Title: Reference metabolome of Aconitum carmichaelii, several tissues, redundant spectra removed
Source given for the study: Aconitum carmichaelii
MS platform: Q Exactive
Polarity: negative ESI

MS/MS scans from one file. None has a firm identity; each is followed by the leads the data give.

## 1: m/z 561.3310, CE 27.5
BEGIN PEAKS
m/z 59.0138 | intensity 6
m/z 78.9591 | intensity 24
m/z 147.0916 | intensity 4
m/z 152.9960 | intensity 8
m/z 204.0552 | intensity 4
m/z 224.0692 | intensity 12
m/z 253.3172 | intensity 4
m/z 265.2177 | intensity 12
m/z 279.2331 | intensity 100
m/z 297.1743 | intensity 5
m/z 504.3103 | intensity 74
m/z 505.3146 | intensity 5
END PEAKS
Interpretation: Best ion formula, uncertain: C27H50N2O8P-.
Possible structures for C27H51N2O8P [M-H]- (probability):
  CCCCCC=CCC=CCCCCCCCC(=O)OCC(COP(=O)(O)OCCN(C)C)OC(=O)NC (in silico) (13%)
  none of these (87%)
Peak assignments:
  504.3103: C25H47NO7P-
  279.2331: C18H31O2-
  265.2177: C17H29O2-
  224.0692: C7H15NO5P-
  152.9960: C3H6O5P-
  78.9591: O3P-
  59.0138: C2H3O2-

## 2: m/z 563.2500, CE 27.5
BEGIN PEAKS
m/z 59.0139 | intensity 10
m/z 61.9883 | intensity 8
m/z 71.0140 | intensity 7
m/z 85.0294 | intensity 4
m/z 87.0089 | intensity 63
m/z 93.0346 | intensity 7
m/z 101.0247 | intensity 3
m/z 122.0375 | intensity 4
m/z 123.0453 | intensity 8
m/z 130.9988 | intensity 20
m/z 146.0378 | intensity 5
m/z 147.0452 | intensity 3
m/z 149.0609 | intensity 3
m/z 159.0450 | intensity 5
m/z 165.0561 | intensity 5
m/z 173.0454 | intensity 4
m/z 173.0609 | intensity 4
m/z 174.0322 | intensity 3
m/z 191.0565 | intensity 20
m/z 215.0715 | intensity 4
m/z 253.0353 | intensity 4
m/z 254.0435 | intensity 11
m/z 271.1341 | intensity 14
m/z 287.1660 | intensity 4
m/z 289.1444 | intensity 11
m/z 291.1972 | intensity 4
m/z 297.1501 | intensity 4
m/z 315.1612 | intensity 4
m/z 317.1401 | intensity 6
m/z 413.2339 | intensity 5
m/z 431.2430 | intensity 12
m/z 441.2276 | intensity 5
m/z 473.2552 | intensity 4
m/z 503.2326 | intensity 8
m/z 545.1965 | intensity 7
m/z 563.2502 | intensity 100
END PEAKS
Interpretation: Best ion formula, uncertain: C29H39O11-.
Peak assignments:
  563.2502: C29H39O11- precursor
  473.2552: C27H37O7-
  441.2276: C26H33O6-
  431.2430: C25H35O6-
  413.2339: C25H33O5-
  317.1401: C18H21O5-
  315.1612: C19H23O4-
  297.1501: C19H21O3-
  291.1972: C18H27O3-
  289.1444: C17H21O4-
  287.1660: C18H23O3-
  271.1341: C17H19O3-
  254.0435: C11H10O7-•
  253.0353: C11H9O7-
  215.0715: C13H11O3-
  191.0565: C7H11O6-
  173.0609: C11H9O2-
  173.0454: C7H9O5-
  165.0561: C9H9O3-
  159.0450: C10H7O2-
  149.0609: C9H9O2-
  147.0452: C9H7O2-
  130.9988: C4H3O5-
  123.0453: C7H7O2-
  101.0247: C4H5O3-
  93.0346: C6H5O-
  87.0089: C3H3O3-
  85.0294: C4H5O2-
  71.0140: C3H3O2-
  59.0139: C2H3O2-

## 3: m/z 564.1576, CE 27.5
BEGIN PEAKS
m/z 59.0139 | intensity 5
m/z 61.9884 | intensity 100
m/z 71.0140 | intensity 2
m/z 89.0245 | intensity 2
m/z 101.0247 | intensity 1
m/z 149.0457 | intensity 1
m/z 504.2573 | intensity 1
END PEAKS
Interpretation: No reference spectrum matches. Candidate ion formulas, none certain: C22H30NO16- 0.77; C33H27NO6P- 0.19.

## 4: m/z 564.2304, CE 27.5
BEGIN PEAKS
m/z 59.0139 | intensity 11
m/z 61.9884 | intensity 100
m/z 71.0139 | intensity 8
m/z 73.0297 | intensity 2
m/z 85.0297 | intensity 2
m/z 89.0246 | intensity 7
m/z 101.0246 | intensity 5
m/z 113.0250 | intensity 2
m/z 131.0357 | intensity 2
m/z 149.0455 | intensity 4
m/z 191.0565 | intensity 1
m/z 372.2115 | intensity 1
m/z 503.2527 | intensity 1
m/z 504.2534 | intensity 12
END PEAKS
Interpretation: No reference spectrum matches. No formula scored well. Small ions: 89.0246 C3H5O3-, 71.0139 C3H3O2-, 59.0139 C2H3O2-.

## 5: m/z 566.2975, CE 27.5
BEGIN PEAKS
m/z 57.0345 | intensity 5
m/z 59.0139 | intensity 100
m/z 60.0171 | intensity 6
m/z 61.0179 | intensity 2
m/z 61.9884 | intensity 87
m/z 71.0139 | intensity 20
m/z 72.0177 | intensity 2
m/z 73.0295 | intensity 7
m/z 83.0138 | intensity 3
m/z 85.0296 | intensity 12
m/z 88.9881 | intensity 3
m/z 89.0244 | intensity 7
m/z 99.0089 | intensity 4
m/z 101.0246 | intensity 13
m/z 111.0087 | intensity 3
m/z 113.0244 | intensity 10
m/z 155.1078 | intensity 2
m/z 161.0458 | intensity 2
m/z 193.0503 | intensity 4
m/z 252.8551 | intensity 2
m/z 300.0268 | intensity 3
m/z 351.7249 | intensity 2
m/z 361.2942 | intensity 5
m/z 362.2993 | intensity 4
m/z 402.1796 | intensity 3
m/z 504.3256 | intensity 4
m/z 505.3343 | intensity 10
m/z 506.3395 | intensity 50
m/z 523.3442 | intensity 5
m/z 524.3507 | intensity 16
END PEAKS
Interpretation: Best ion formula, uncertain: C29H44NO10-.
Peak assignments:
  113.0244: C5H5O3-
  101.0246: C4H5O3-
  89.0244: C3H5O3-
  85.0296: C4H5O2-
  73.0295: C3H5O2-
  71.0139: C3H3O2-
  59.0139: C2H3O2-
  57.0345: C3H5O-

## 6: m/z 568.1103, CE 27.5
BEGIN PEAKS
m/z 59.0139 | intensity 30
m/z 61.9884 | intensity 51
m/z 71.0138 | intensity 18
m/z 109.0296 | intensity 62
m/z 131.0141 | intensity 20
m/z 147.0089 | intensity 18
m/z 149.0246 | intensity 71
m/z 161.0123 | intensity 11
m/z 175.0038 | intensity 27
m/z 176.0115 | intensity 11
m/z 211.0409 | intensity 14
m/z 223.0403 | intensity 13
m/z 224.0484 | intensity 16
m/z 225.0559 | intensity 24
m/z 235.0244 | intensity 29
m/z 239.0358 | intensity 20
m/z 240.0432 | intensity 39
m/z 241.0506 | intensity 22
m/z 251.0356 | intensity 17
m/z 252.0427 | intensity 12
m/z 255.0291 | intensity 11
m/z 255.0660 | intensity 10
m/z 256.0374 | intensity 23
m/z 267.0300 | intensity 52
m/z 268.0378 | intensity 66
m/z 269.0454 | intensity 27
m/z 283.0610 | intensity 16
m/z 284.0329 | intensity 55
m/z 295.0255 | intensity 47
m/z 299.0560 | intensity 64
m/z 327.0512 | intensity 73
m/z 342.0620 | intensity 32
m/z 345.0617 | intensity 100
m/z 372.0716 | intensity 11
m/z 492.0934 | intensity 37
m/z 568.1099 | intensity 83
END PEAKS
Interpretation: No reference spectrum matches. Candidate ion formulas, none certain: C27H22NO13- 0.66. If C27H22NO13-: peaks explained: 492.0934 C25H18NO10-, 372.0716 C18H14NO8-, 345.0617 C17H13O8-, 342.0620 C17H12NO7-, 327.0512 C17H11O7-, 299.0560 C16H11O6-, 283.0610 C16H11O5-, 269.0454 C15H9O5-, 255.0660 C15H11O4-, 241.0506 C14H9O4-, 235.0244 C11H7O6-, 225.0559 C14H9O3-, 211.0409 C13H7O3-, 149.0246 C8H5O3-, 109.0296 C6H5O2-, 71.0138 C3H3O2-, 59.0139 C2H3O2-.

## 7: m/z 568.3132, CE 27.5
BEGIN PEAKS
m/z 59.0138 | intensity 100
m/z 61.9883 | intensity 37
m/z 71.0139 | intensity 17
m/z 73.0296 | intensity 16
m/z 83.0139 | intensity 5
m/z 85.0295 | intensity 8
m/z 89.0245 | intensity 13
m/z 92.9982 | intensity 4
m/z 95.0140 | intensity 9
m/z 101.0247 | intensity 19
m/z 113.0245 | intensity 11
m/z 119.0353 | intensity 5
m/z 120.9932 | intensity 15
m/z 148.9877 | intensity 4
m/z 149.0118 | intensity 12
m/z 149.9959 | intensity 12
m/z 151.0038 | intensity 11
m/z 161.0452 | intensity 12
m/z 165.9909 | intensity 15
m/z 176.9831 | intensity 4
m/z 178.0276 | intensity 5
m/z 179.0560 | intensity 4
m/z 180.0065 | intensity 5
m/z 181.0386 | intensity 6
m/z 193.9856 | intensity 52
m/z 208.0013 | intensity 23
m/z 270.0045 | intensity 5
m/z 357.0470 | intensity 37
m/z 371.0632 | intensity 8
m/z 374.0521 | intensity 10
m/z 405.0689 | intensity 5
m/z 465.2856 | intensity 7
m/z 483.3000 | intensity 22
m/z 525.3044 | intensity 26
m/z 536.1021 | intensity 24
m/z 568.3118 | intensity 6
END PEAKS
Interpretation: Best ion formula, uncertain: C29H46NO10-.
Peak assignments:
  568.3118: C29H46NO10- precursor
  465.2856: C26H41O7-
  179.0560: C6H11O6-
  161.0452: C6H9O5-
  119.0353: C4H7O4-
  113.0245: C5H5O3-
  101.0247: C4H5O3-
  95.0140: C5H3O2-
  89.0245: C3H5O3-
  85.0295: C4H5O2-
  83.0139: C4H3O2-
  73.0296: C3H5O2-
  71.0139: C3H3O2-
  59.0138: C2H3O2-

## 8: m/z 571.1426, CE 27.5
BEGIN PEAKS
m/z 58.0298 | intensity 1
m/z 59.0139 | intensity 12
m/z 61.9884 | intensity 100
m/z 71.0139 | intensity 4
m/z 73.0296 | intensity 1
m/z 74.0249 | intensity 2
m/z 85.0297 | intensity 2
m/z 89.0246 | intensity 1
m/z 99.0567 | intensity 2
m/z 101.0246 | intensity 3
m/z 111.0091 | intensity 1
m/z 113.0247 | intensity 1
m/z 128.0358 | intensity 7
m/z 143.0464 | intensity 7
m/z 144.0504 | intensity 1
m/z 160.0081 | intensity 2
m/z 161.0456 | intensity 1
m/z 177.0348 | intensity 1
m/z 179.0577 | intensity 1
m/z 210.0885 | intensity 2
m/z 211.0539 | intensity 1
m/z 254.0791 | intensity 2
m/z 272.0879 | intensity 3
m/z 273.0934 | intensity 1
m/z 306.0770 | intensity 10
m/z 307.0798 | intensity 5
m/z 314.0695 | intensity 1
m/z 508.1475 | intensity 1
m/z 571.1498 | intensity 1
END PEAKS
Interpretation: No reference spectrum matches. No formula scored well. Small ions: 143.0464 C5H7N2O3-, 128.0358 C5H6NO3-, 59.0139 C2H3O2-.
